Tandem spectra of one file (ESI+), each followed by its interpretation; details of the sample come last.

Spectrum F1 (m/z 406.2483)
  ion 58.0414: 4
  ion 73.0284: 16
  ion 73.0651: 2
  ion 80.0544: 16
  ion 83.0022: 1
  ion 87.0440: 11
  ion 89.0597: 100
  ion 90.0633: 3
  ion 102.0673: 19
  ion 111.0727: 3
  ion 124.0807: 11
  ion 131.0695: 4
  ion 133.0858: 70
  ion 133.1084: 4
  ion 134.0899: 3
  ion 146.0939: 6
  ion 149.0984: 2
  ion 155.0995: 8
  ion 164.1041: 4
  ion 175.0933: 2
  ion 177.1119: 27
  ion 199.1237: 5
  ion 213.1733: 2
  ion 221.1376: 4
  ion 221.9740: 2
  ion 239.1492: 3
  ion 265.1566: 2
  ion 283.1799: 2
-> Fragments with one fitting formula: 133.0858 C6H13O3+, 89.0597 C4H9O2+, 87.0440 C4H7O2+, 73.0284 C3H5O2+. Possible markers: 133.0858 (polyethylene glycol unit), 89.0597 (polyethylene glycol unit).

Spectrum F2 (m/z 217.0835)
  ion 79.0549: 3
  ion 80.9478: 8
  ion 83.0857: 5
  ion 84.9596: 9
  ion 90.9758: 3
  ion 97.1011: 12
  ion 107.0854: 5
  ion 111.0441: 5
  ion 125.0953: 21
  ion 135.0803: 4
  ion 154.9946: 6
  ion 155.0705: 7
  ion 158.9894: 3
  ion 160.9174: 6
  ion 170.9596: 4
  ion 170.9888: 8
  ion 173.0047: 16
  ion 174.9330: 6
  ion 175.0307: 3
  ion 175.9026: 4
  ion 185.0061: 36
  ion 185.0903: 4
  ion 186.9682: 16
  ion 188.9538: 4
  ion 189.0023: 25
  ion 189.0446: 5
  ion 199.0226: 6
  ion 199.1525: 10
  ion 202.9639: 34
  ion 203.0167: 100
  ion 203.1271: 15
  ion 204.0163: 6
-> Fragments with one fitting formula: 155.0705 C8H11O3+, 107.0854 C8H11+, 97.1011 C7H13+, 83.0857 C6H11+.

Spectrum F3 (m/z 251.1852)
  ion 55.0545: 4 "C4H7+"
  ion 57.0701: 8 "C4H9+"
  ion 59.0500: 2
  ion 73.0649: 2
  ion 83.0853: 4
  ion 84.9600: 2
  ion 89.0597: 100 "C4H9O2+"
  ion 98.9841: 9
  ion 101.0962: 15 "C6H13O+"
  ion 107.0697: 5 "C4H11O3+"
  ion 117.0921: 1
  ion 133.0861: 30 "C6H13O3+"
  ion 133.1087: 2
  ion 145.1223: 16 "C8H17O2+"
  ion 151.0960: 3
  ion 174.9535: 2
  ion 174.9924: 2
  ion 177.1128: 7 "C8H17O4+ loss of C4H10O"
  ion 187.0009: 1
  ion 188.9695: 14
  ion 189.9701: 1
  ion 191.0601: 2
  ion 192.9650: 5
  ion 195.1226: 12 "C8H19O5+ loss of C4H8"
  ion 204.9654: 3
  ion 205.0120: 7
  ion 206.9798: 40
  ion 207.1572: 2
  ion 207.9813: 4
  ion 218.9808: 14
  ion 219.9805: 2
  ion 220.9959: 3
  ion 222.9747: 2
  ion 236.9908: 26
  ion 237.9921: 3
  ion 251.1819: 16
-> Likely Tetraethyleneglycol monobutyl ether, CCCCOCCOCCOCCOCCO or a close isomer (C12H26O5, [M+H]+). Confidence 0.78.
Chance of each structure for C12H26O5 [M+H]+: Tetraethyleneglycol monobutyl ether, CCCCOCCOCCOCCOCCO, p=43%; other, p=57%

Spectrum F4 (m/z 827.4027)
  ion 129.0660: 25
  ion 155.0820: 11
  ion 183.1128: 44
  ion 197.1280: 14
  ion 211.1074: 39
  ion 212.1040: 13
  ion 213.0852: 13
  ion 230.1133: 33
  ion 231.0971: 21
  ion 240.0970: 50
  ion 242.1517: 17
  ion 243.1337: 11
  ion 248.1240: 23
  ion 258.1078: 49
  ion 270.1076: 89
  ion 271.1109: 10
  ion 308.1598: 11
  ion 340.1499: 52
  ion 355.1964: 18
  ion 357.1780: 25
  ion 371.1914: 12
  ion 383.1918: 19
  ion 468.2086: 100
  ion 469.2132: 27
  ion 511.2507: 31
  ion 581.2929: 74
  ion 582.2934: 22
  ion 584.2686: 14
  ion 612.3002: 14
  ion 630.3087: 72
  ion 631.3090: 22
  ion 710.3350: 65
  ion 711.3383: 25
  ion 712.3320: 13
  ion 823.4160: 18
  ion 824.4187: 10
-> Fragments with one fitting formula: 129.0660 C5H9N2O2+.

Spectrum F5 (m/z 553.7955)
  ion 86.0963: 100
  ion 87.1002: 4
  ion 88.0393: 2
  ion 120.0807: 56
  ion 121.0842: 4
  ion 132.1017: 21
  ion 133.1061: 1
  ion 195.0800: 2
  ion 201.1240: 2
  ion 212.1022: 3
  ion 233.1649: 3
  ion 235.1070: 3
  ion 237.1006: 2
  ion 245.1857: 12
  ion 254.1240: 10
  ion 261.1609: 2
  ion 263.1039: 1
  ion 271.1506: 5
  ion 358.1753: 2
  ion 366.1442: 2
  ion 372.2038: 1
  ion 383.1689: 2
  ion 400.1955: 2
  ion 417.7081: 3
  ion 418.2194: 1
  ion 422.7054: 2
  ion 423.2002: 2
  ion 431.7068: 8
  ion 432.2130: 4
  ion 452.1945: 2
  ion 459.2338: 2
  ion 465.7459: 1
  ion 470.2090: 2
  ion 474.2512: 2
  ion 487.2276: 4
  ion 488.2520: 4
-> Fragments with one fitting formula: 132.1017 C6H14NO2+, 120.0807 C8H10N+, 86.0963 C5H12N+. Possible markers: 120.0807 (phenylalanine immonium), 86.0963 (leucine or isoleucine immonium).

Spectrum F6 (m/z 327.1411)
  ion 84.9596: 4
  ion 89.0589: 2
  ion 93.9248: 2
  ion 98.9841: 100
  ion 121.0622: 14 "C6H10NaO+"
  ion 123.0418: 18 "C5H8NaO2+"
  ion 125.0197: 3
  ion 137.0573: 26 "C6H10NaO2+"
  ion 167.0670: 3
  ion 174.9926: 26
  ion 177.9714: 2
  ion 179.0653: 3
  ion 197.0783: 11 "C8H14NaO4+"
  ion 248.9010: 2
  ion 251.0002: 4
  ion 253.1041: 6 "C11H18NaO5+ loss of C3H6O2"
  ion 266.9086: 3
  ion 294.9150: 2
  ion 295.1475: 2
  ion 296.0065: 3
  ion 299.0111: 7
  ion 317.0276: 3
-> Best ion formula, uncertain: C14H24NaO7+. This spectrum alone may not be enough to confirm it. Confidence 0.73.

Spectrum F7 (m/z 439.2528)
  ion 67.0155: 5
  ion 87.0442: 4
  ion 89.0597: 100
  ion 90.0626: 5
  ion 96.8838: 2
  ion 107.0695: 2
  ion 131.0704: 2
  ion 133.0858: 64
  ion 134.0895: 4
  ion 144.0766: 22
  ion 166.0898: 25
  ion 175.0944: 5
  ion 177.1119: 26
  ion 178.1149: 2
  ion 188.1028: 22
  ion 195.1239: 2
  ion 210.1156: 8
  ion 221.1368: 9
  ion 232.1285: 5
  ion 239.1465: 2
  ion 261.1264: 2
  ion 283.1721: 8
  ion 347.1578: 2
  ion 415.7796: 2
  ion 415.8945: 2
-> Fragments with one fitting formula: 144.0766 C5H10N3O2+, 133.0858 C6H13O3+, 89.0597 C4H9O2+. Possible markers: 133.0858 (polyethylene glycol unit), 89.0597 (polyethylene glycol unit).

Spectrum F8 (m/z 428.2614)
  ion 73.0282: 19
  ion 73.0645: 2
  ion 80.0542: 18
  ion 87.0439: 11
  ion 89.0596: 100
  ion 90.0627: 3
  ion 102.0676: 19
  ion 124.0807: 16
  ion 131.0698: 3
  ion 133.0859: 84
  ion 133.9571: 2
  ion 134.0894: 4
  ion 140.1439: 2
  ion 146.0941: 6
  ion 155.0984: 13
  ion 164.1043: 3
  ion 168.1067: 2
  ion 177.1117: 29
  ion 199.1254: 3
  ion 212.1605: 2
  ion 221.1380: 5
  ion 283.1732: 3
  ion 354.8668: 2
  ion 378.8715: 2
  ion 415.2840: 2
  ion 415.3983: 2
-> Ranked ion formulas (unconfirmed): C20H39NNaO7+ 0.16. Fragments with one fitting formula: 133.0859 C6H13O3+, 89.0596 C4H9O2+, 87.0439 C4H7O2+, 73.0282 C3H5O2+. Possible markers: 133.0859 (polyethylene glycol unit), 89.0596 (polyethylene glycol unit).

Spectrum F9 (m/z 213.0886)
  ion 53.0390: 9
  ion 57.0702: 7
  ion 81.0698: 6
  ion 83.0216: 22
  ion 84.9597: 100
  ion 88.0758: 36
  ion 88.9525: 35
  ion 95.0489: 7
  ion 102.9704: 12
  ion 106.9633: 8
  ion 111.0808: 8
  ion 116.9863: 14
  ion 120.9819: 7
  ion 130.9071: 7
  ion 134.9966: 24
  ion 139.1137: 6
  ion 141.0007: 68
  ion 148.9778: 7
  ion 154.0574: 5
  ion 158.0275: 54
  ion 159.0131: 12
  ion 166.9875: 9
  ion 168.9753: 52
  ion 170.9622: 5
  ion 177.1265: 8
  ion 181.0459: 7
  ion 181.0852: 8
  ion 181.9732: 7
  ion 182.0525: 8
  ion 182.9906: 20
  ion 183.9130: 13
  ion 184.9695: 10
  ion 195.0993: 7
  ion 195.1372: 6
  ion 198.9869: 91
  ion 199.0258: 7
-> Fragments with one fitting formula: 111.0808 C7H11O+, 95.0489 C6H7O+, 88.0758 C4H10NO+, 81.0698 C6H9+, 57.0702 C4H9+, 53.0390 C4H5+.

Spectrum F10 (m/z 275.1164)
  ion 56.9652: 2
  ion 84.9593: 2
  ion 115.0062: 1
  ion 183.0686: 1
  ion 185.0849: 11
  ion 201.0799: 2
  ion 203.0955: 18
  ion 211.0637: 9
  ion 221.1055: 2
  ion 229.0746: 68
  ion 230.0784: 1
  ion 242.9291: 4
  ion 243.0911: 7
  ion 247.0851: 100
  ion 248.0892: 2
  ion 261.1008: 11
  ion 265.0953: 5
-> Probably not a sample metabolite as such: calcium adduct ion, CaC11H23O5+. Confidence 0.74.

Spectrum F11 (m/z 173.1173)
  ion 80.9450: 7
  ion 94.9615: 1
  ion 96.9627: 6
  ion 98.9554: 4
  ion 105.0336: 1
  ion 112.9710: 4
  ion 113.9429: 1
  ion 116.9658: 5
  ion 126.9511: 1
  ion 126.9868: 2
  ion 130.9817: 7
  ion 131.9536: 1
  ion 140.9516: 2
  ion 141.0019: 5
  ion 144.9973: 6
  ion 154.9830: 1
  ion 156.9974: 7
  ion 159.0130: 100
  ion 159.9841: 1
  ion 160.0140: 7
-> Best ion formula, uncertain: C9H17O3+. May be an in-source fragment. Much of the strong signal is not assigned to this ion.

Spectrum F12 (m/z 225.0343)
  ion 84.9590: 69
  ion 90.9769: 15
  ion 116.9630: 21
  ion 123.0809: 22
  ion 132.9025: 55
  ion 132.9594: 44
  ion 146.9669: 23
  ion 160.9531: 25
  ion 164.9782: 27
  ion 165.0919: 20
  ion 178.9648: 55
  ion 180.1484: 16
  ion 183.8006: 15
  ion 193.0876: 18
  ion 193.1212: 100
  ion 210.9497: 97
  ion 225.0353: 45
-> Reads as inorganic or metal-containing ion. Confidence 0.80.

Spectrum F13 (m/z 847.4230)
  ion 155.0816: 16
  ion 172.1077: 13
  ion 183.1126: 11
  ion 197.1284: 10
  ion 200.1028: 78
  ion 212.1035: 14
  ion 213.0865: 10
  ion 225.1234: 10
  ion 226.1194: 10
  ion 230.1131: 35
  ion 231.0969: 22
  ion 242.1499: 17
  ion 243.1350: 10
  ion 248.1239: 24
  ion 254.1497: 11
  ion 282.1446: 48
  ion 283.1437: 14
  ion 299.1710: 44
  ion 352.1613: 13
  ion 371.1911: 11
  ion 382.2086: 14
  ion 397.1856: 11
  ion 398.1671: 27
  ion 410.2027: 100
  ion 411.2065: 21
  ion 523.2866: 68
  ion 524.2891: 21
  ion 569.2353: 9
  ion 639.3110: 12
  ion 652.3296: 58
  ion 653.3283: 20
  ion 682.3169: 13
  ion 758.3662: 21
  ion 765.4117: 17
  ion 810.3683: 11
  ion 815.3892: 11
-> Fragments with one fitting formula: 172.1077 C7H14N3O2+, 155.0816 C7H11N2O2+.

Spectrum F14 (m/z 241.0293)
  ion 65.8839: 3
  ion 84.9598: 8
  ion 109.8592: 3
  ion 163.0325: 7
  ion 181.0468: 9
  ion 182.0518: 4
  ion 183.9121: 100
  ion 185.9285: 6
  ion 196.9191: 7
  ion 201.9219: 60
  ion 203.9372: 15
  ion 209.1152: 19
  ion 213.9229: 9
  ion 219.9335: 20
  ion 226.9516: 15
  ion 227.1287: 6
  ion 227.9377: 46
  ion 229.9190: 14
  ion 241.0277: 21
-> Reads as inorganic or metal-containing ion. Confidence 0.80.

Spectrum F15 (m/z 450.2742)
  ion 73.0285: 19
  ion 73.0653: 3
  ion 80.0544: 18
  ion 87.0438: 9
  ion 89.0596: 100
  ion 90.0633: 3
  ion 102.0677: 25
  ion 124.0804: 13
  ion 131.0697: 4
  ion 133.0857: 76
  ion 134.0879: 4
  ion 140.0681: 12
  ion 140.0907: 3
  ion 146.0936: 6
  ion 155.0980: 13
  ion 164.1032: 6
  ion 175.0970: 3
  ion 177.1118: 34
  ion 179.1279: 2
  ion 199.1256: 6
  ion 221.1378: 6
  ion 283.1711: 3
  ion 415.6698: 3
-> Fragments with one fitting formula: 133.0857 C6H13O3+, 89.0596 C4H9O2+, 87.0438 C4H7O2+, 73.0285 C3H5O2+. Possible markers: 133.0857 (polyethylene glycol unit), 89.0596 (polyethylene glycol unit).
